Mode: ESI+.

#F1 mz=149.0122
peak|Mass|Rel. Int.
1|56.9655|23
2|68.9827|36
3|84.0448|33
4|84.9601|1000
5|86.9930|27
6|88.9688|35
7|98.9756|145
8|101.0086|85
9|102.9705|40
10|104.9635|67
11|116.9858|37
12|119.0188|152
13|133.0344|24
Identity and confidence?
Reads as inorganic or metal-containing ion. Estimated probability 0.80. Eluted at 132 s.

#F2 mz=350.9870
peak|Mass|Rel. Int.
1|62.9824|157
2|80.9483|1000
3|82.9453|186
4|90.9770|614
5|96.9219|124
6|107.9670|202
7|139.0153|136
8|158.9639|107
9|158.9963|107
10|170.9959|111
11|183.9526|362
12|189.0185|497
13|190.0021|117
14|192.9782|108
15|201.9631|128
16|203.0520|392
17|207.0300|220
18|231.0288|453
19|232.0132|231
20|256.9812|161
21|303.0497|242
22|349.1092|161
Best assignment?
Unknown. Eluted at 133 s.

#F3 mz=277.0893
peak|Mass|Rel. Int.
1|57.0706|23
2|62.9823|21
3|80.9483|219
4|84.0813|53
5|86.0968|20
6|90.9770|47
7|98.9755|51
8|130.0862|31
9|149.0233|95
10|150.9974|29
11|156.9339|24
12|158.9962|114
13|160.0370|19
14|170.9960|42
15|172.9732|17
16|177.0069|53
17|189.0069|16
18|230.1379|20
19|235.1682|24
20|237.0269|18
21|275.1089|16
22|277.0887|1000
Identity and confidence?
Low-mass fragments fit 130.0862 C6H12NO2+, 86.0968 C5H12N+, 84.0813 C5H10N+. Eluted at 132 s.

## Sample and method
Organism or sample type: Nelumbo nucifera
Instrument: Q Exactive
Study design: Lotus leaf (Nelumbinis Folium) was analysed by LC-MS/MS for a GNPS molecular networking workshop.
Material: leaf
Method: Q Exactive
Dataset: Workshop molecular network
